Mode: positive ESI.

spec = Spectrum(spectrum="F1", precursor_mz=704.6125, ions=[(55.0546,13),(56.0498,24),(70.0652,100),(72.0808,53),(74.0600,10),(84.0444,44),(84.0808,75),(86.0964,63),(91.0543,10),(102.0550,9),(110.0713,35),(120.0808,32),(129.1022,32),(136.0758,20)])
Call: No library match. Formula: undetermined. Low-mass fragments fit 136.0758 C8H10NO+, 129.1022 C6H13N2O+, 120.0808 C8H10N+, 110.0713 C5H8N3+, 102.0550 C4H8NO2+, 91.0543 C7H7+, 86.0964 C5H12N+, 84.0808 C5H10N+, 84.0444 C4H6NO+, 74.0600 C3H8NO+, 72.0808 C4H10N+, 70.0652 C4H8N+, 56.0498 C3H6N+, 55.0546 C4H7+. RT 148 s.

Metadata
Organism: Mus musculus
Acquired on: Q Exactive
Preparation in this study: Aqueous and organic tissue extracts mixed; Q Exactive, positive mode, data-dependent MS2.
This injection: material: oesophagus tissue; extract: aqueous and organic extracts mixed; method: Q Exactive, positive mode, ddMS2
Study: Mice GIMap Oesophagus Positive
Repository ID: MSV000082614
